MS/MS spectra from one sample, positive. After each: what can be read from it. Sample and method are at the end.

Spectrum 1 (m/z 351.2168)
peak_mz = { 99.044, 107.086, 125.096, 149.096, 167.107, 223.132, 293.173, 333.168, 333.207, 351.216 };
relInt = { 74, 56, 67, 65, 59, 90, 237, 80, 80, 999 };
ann = ["C5H7O2+", "C8H11+", "C8H13O+", "C10H13O+", "C10H15O2+", "", "", "", "C20H29O4+", "C20H31O5+ (precursor)"]
Annotation: Composition C20H31O5+; not identified further. Observed at 192 s.

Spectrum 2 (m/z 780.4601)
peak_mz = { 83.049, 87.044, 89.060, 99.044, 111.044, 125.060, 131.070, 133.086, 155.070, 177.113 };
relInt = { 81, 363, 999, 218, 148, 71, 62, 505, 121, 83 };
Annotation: Small ions: 155.070 C8H11O3+, 133.086 C6H13O3+, 131.070 C6H11O3+, 125.060 C7H9O2+, 111.044 C6H7O2+, 99.044 C5H7O2+, 89.060 C4H9O2+, 87.044 C4H7O2+, 83.049 C5H7O+. Observed at 185 s.

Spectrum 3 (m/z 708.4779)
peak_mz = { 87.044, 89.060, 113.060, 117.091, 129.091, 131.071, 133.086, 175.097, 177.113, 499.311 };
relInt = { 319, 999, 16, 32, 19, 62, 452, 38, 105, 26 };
ann = ["C4H7O2+", "C4H9O2+", "", "", "", "C6H11O3+", "C6H13O3+", "", "C8H17O4+", ""]
Annotation: Ion C32H70NO15+, likely [M+NH4]+ of C32H66O15; structure open. Class: Organooxygen compounds. Observed at 221 s.

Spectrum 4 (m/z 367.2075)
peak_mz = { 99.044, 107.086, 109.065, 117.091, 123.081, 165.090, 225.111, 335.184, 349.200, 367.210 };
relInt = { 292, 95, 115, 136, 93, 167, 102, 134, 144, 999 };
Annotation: Small ions: 123.081 C8H11O+, 117.091 C6H13O2+, 109.065 C7H9O+, 107.086 C8H11+, 99.044 C5H7O2+. Observed at 216 s.

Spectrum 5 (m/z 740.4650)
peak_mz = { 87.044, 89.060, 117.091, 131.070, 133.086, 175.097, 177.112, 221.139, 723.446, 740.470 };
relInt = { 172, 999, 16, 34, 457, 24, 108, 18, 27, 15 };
ann = ["C4H7O2+", "C4H9O2+ (piece *CCOCCO)", "", "", "C6H13O3+ (piece *CCOCCOCCO)", "", "C8H17O4+ (piece *CCOCCOCCOCCO)", "", "", "C32H70NO17+ (precursor)"]
Annotation: Likely HO-PEG16-OH, OCCOCCOCCOCCOCCOCCOCCOCCOCCOCCOCCOCCOCCOCCOCCOCCO (C32H66O17, [M+NH4]+). Class: Organooxygen compounds. Observed at 186 s.
Possible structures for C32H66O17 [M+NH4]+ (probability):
HO-PEG16-OH, OCCOCCOCCOCCOCCOCCOCCOCCOCCOCCOCCOCCOCCOCCOCCOCCO (84%)
none of these (16%)

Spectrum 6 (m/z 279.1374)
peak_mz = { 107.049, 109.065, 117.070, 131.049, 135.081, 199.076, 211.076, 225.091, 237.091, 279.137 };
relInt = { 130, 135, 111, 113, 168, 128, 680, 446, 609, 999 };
ann = ["C7H7O+", "C7H9O+", "C9H9+", "C9H7O+", "C9H11O+", "C13H11O2+", "C14H11O2+", "C15H13O2+", "C16H13O2+", "C19H19O2+ (precursor)"]
Annotation: Ion C19H19O2+, likely [M+H]+ of C19H18O2; structure open. Observed at 207 s.
Possible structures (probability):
Oc1ccc2cc1Oc1ccc(cc1)CCC=CC=CC2 as [M+H]+ (26%)
Oc1ccc2cc1Oc1ccc(cc1)CCC=CC(O)CC2 as [M+H-H2O]+ (4%)
none of these (70%)

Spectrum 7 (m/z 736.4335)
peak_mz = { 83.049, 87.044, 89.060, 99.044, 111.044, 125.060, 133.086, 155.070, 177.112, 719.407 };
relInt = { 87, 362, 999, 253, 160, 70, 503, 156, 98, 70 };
ann = ["C5H7O+", "C4H7O2+", "C4H9O2+", "C5H7O2+", "C6H7O2+", "C7H9O2+", "C6H13O3+", "C8H11O3+", "C8H17O4+", "C32H63O17+"]
Annotation: Ion C32H66NO17+, likely [M+NH4]+ of C32H62O17; structure open. Observed at 181 s.
Possible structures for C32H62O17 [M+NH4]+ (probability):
OCCOCCOCCOCCOCCOCCOCCOC1COC2C(OCCOCCOCCOCCOCCOCCO)COC12 (in silico) (12%)
none of these (88%)

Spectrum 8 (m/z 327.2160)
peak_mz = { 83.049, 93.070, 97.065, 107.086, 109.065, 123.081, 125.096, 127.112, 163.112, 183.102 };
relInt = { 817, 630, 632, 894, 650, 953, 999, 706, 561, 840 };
ann = ["C5H7O+", "C7H9+", "C6H9O+", "C8H11+", "C7H9O+", "C8H11O+", "C8H13O+", "C8H15O+", "C11H15O+", "C10H15O3+"]
Annotation: Ion C18H31O5+, likely [M+H]+ of C18H30O5; structure open. Observed at 225 s.

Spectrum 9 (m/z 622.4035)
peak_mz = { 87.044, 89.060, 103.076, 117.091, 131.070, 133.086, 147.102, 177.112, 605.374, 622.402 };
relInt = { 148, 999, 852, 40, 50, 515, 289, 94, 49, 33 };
ann = ["C4H7O2+", "C4H9O2+", "C5H11O2+", "C6H13O2+", "C6H11O3+", "C6H13O3+", "C7H15O3+", "C8H17O4+", "C27H57O14+", "C27H60NO14+ (precursor)"]
Annotation: Tentatively COCCOCCOCCOCCOCCOCCOCCOCCOCCOCCOCCOCCOCCO (C27H56O14, [M+NH4]+). Class: Organooxygen compounds. Observed at 191 s.
Possible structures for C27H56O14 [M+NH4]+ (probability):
COCCOCCOCCOCCOCCOCCOCCOCCOCCOCCOCCOCCOCCO (64%)
none of these (36%)

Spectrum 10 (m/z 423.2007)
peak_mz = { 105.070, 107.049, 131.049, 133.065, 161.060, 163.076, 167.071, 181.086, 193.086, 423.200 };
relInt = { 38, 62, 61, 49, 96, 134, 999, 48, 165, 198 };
ann = ["", "C7H7O+", "C9H7O+", "C9H9O+", "C10H9O2+", "C10H11O2+", "C9H11O3+", "C10H13O3+", "C11H13O3+", "C22H31O8+ (precursor)"]
Annotation: Tentatively 5,5'-Dimethoxysecoisolariciresinol, COc1cc(CC(CO)C(CO)Cc2cc(OC)c(O)c(OC)c2)cc(OC)c1O (C22H30O8, [M+H]+). Class: Dibenzylbutane lignans. Observed at 187 s.
Possible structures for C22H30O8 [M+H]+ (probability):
5,5'-Dimethoxysecoisolariciresinol, COc1cc(CC(CO)C(CO)Cc2cc(OC)c(O)c(OC)c2)cc(OC)c1O (56%)
COc1cc(CC(O)C(O)CC(O)CCc2cc(OC)c(O)c(OC)c2)ccc1O (4%)
none of these (40%)

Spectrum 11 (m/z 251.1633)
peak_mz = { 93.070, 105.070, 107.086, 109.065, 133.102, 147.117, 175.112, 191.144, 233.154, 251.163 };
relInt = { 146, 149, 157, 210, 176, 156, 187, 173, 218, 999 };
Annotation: Small ions: 147.117 C11H15+, 133.102 C10H13+, 109.065 C7H9O+, 107.086 C8H11+, 105.070 C8H9+, 93.070 C7H9+. Observed at 202 s.

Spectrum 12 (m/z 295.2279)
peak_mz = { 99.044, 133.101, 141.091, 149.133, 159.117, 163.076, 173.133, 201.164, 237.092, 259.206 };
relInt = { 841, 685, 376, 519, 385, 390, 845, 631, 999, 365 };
ann = ["C5H7O2+", "C10H13+", "C8H13O2+", "C11H17+", "C12H15+", "", "", "C15H21+", "", "C18H27O+"]
Annotation: Ion C18H31O3+, likely [M+H]+ of C18H30O3; structure open. Observed at 195 s.

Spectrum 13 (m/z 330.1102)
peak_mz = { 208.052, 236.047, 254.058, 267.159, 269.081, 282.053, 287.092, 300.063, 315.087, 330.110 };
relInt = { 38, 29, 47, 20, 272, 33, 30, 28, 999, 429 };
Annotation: Reads as metal adduct ion. Observed at 184 s.

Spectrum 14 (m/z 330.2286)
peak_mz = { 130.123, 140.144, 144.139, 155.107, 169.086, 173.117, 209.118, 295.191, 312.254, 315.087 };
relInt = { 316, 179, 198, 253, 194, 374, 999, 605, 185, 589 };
ann = ["", "", "", "C9H15O2+", "C9H13O3+", "C9H17O3+", "", "C17H27O4+", "", ""]
Annotation: Tentative composition C17H32NO5+. A better scan would help confirm this. Observed at 228 s.

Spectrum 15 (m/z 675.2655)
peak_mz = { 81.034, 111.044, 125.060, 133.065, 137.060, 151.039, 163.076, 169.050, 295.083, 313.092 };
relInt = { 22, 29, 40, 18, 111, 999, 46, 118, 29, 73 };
ann = ["", "", "", "", "C8H9O2+", "C8H7O3+", "C10H11O2+", "C8H9O4+", "", "C14H17O8+"]
Annotation: Tentatively COc1cc(CC(CO)C(CO)Cc2ccc(OC3OC(COC(=O)c4ccc(O)c(OC)c4)C(O)C(O)C3O)c(OC)c2)ccc1O or a related isomer (C34H42O14, [M+H]+). Class: Lignan glycosides. Observed at 211 s.
Possible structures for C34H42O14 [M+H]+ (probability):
COc1cc(CC(CO)C(CO)Cc2ccc(OC3OC(COC(=O)c4ccc(O)c(OC)c4)C(O)C(O)C3O)c(OC)c2)ccc1O (41%)
none of these (59%)

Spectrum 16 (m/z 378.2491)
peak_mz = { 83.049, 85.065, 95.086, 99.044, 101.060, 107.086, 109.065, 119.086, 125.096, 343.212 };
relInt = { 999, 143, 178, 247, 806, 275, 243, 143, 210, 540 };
ann = ["C5H7O+", "C5H9O+", "C7H11+", "C5H7O2+", "C5H9O2+", "C8H11+", "C7H9O+", "C9H11+", "C8H13O+", "C18H31O6+"]
Annotation: Ion C18H36NO7+, likely [M+NH4]+ of C18H32O7; structure open. Observed at 217 s.

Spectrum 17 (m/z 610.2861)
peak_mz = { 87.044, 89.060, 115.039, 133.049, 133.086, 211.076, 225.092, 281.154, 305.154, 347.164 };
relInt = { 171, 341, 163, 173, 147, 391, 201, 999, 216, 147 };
ann = ["C4H7O2+", "C4H9O2+", "C5H7O3+", "C5H9O4+", "C6H13O3+", "C14H11O2+", "C15H13O2+", "C19H21O2+", "C21H21O2+", ""]
Annotation: Tentatively Aceroside III, OCC1(O)COC(OCC2OC(OC3CCCCc4ccc(O)c(c4)Oc4ccc(cc4)CC3)C(O)C(O)C2O)C1O or a related isomer (C30H40O12, [M+NH4]+). Observed at 219 s.
Possible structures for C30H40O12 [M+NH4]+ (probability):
Aceroside III, OCC1(O)COC(OCC2OC(OC3CCCCc4ccc(O)c(c4)Oc4ccc(cc4)CC3)C(O)C(O)C2O)C1O (34%)
OCC1(O)COC(OCC2OC(OC3CCCCc4ccc(O)c(c4)Oc4cccc(c4)CC3)C(O)C(O)C2O)C1O (13%)
none of these (53%)

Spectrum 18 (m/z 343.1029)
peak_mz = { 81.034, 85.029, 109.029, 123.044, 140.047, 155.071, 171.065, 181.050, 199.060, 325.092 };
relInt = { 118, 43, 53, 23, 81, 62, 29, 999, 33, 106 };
ann = ["C5H5O+", "C4H5O2+", "C6H5O2+", "", "", "C8H11O3+", "", "C9H9O4+", "", "C15H17O8+"]
Annotation: Tentatively COc1cc(C(=O)OCC2OC(O)C(O)C(O)C2O)cc(OC)c1O or a related isomer (C15H20O10, [M+H-H2O]+). Class: Tannins. Observed at 177 s.
Possible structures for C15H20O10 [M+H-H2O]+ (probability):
COc1cc(C(=O)OCC2OC(O)C(O)C(O)C2O)cc(OC)c1O (59%)
Benzoic acid + 1O, 2MeO, O-Hex, COc1cc(C(=O)OC2OC(CO)C(O)C(O)C2O)cc(OC)c1O (5%)
none of these (36%)

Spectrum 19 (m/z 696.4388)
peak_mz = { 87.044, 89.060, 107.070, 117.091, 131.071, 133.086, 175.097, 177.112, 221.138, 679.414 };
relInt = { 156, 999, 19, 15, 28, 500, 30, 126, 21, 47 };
ann = ["C4H7O2+", "C4H9O2+ (piece *CCOCCO)", "", "", "", "C6H13O3+ (piece *CCOCCOCCO)", "", "C8H17O4+ (piece *CCOCCOCCOCCO)", "", "C30H63O16+"]
Annotation: Likely HO-PEG15-OH, OCCOCCOCCOCCOCCOCCOCCOCCOCCOCCOCCOCCOCCOCCOCCO (C30H62O16, [M+NH4]+). Class: Organooxygen compounds. Observed at 183 s.
Possible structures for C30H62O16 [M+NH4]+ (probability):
HO-PEG15-OH, OCCOCCOCCOCCOCCOCCOCCOCCOCCOCCOCCOCCOCCOCCOCCO (89%)
none of these (11%)

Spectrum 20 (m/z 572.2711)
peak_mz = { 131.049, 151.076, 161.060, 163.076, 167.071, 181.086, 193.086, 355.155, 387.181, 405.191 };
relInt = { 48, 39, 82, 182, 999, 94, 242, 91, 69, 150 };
ann = ["C9H7O+", "", "C10H9O2+", "C10H11O2+", "C9H11O3+", "C10H13O3+", "C11H13O3+", "", "", "C22H29O7+"]
Annotation: Tentatively Ssioriside, COc1cc(CC(CO)C(COC2OCC(O)C(O)C2O)Cc2cc(OC)c(O)c(OC)c2)cc(OC)c1O or a related isomer (C27H38O12, [M+NH4]+). Class: Lignan glycosides. Observed at 181 s.
Possible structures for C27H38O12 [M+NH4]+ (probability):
Ssioriside, COc1cc(CC(CO)C(COC2OCC(O)C(O)C2O)Cc2cc(OC)c(O)c(OC)c2)cc(OC)c1O (69%)
none of these (31%)

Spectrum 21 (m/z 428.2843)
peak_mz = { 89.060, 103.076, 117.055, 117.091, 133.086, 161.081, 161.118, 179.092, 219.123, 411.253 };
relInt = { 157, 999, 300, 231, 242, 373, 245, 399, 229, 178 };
ann = ["C4H9O2+", "C5H11O2+", "C5H9O3+", "C6H13O2+", "C6H13O3+", "C7H13O4+", "C8H17O3+", "C7H15O5+", "C10H19O5+", ""]
Annotation: Tentative composition C19H42NO9+. A better scan would help confirm this. Observed at 222 s.

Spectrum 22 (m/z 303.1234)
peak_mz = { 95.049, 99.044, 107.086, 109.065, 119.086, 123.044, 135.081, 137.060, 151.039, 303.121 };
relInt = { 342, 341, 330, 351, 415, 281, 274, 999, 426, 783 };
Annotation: Tentative formulas, best first: C17H19O5+ (91% of fragment height). Under C17H19O5+: fragments: 151.039 C8H7O3+, 137.060 C8H9O2+, 135.081 C9H11O+, 123.044 C7H7O2+, 119.086 C9H11+, 109.065 C7H9O+, 107.086 C8H11+, 99.044 C5H7O2+, 95.049 C6H7O+. Observed at 210 s.

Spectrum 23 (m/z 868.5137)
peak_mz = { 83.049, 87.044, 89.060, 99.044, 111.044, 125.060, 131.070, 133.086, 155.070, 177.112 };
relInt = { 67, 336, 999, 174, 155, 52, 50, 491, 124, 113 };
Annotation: Small ions: 155.070 C8H11O3+, 133.086 C6H13O3+, 131.070 C6H11O3+, 125.060 C7H9O2+, 111.044 C6H7O2+, 99.044 C5H7O2+, 89.060 C4H9O2+, 87.044 C4H7O2+, 83.049 C5H7O+. Observed at 191 s.

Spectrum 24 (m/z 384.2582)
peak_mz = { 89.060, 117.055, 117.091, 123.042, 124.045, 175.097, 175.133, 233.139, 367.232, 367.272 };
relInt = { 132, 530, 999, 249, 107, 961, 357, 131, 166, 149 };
ann = ["C4H9O2+", "C5H9O3+", "C6H13O2+", "", "", "C8H15O4+", "C9H19O3+", "", "C17H35O8+", ""]
Annotation: Ion C17H38NO8+, likely [M+NH4]+ of C17H34O8; structure open. Observed at 217 s.

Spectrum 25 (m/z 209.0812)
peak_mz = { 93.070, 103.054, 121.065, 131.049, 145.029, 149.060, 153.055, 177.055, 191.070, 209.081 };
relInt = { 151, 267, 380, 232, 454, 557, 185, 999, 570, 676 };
ann = ["C7H9+", "C8H7+", "C8H9O+", "C9H7O+", "C9H5O2+", "C9H9O2+", "C8H9O3+", "C10H9O3+", "C11H11O3+", "C11H13O4+ (precursor)"]
Annotation: Tentatively Sinapaldehyde, COc1cc(C=CC=O)cc(OC)c1O (C11H12O4, [M+H]+). Observed at 184 s.
Possible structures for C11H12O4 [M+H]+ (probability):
Sinapaldehyde, COc1cc(C=CC=O)cc(OC)c1O (64%)
6,8-dimethoxy-2H-chromen-7-ol, COc1cc2c(c(OC)c1O)OCC=C2 (5%)
C=CCC1=CC(=O)C(OC)=C(OC)C1=O (in silico) (3%)
none of these (28%)

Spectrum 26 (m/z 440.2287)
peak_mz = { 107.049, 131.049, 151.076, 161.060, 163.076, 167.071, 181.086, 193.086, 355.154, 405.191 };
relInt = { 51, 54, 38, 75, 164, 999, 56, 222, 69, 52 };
ann = ["C7H7O+", "C9H7O+", "", "C10H9O2+", "C10H11O2+", "C9H11O3+", "C10H13O3+", "C11H13O3+", "C21H23O5+", "C22H29O7+"]
Annotation: Tentatively 5,5'-Dimethoxysecoisolariciresinol, COc1cc(CC(CO)C(CO)Cc2cc(OC)c(O)c(OC)c2)cc(OC)c1O (C22H30O8, [M+NH4]+). Class: Dibenzylbutane lignans. Observed at 187 s.
Possible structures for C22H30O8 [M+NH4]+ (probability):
5,5'-Dimethoxysecoisolariciresinol, COc1cc(CC(CO)C(CO)Cc2cc(OC)c(O)c(OC)c2)cc(OC)c1O (54%)
none of these (46%)

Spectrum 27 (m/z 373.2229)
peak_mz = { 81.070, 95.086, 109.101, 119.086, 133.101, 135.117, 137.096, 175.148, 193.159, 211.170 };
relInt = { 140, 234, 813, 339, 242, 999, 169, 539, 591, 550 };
ann = ["C6H9+", "C7H11+", "C8H13+", "C9H11+", "C10H13+", "C10H15+", "C9H13O+", "C13H19+", "C13H21O+", "C13H23O2+"]
Annotation: Ion C19H33O7+, likely [M+H]+ of C19H32O7; structure open. Class: Fatty Acyls. Observed at 187 s.
Possible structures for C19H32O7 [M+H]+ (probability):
CC1=CC(=O)CC(C)(C)C1CCC(C)OC1OC(CO)C(O)C(O)C1O (12%)
none of these (88%)

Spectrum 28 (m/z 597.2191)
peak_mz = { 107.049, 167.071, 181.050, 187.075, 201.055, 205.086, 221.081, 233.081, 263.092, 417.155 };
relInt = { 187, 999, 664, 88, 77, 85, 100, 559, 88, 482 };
ann = ["C7H7O+", "C9H11O3+", "C9H9O4+", "C12H11O2+", "C12H9O3+", "C12H13O3+", "C12H13O4+", "C13H13O4+", "C14H15O5+", "C22H25O8+"]
Annotation: Tentatively COc1cc(C(=O)C2COC(c3cc(OC)c(OC4OC(CO)C(O)C(O)C4O)c(OC)c3)C2CO)cc(OC)c1O or a related isomer (C28H36O14, [M+H]+). Class: Lignan glycosides. Observed at 178 s.

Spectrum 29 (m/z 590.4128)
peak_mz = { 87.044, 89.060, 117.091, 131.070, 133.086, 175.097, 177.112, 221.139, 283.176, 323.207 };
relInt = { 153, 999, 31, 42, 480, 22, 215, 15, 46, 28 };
ann = ["C4H7O2+", "C4H9O2+", "", "C6H11O3+", "C6H13O3+", "", "C8H17O4+", "", "C12H27O7+", ""]
Annotation: Ion C27H60NO12+, likely [M+NH4]+ of C27H56O12; structure open. Class: Organooxygen compounds. Observed at 225 s.
Possible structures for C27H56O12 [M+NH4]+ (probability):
CC(CO)OCC(C)OCC(C)OCC(C)OCC(C)OCCOCCOCCOCCOCCOCCO (in silico) (13%)
CCC(C)COCCOCCOCCOCCOCCOCCOCCOCCOCCOCCOCCO (7%)
CCCCCOCCOCCOCCOCCOCCOCCOCCOCCOCCOCCOCCO (3%)
none of these (77%)

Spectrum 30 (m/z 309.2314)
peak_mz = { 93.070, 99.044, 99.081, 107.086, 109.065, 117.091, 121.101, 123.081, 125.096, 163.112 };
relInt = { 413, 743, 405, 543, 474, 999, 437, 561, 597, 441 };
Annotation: Small ions: 121.101 C9H13+, 117.091 C6H13O2+, 109.065 C7H9O+, 107.086 C8H11+, 99.081 C6H11O+, 99.044 C5H7O2+, 93.070 C7H9+. Observed at 198 s.

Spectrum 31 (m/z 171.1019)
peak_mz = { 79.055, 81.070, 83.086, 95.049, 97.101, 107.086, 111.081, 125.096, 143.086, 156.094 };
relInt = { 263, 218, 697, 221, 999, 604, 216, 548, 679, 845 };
ann = ["C6H7+", "C6H9+", "C6H11+", "C6H7O+", "C7H13+", "C8H11+", "C7H11O+", "C8H13O+", "", ""]
Annotation: Ion C9H15O3+, likely [M+H]+ of C9H14O3; structure open. Observed at 187 s.

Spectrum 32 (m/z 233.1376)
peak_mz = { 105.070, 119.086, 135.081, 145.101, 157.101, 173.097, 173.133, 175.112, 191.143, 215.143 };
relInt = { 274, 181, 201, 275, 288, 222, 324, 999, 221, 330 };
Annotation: Composition C11H21O5+; not identified further. Another ion of the same compound would help confirm this. Observed at 183 s.

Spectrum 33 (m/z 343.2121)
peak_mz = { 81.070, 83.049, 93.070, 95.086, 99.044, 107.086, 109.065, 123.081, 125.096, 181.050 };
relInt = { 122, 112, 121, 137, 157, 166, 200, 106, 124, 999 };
ann = ["C6H9+", "C5H7O+", "C7H9+", "C7H11+", "C5H7O2+", "C8H11+", "C7H9O+", "C8H11O+", "C8H13O+", "C9H9O4+"]
Annotation: Tentative composition C18H31O6+. Observed at 216 s.

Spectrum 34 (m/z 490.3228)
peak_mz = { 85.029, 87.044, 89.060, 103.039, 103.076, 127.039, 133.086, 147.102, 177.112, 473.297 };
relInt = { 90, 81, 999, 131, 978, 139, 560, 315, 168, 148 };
ann = ["C4H5O2+", "C4H7O2+", "C4H9O2+", "C4H7O3+", "C5H11O2+ (piece *CCOCCOC)", "C6H7O3+", "C6H13O3+", "C7H15O3+ (piece *CCOCCOCCOC)", "C8H17O4+", "C21H45O11+"]
Annotation: Likely COCCOCCOCCOCCOCCOCCOCCOCCOCCOCCO (C21H44O11, [M+NH4]+). Class: Organooxygen compounds. Observed at 177 s.
Possible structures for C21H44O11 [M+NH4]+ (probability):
COCCOCCOCCOCCOCCOCCOCCOCCOCCOCCO (74%)
none of these (26%)

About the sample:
Source given for the study: Homo sapiens
Instrument: Q Exactive
Study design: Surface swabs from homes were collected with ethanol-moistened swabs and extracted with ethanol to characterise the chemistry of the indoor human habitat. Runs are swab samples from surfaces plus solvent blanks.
Extract: ethanol
Material: surface swab
Setting: house
Study: Homechem LCMS data
Keywords: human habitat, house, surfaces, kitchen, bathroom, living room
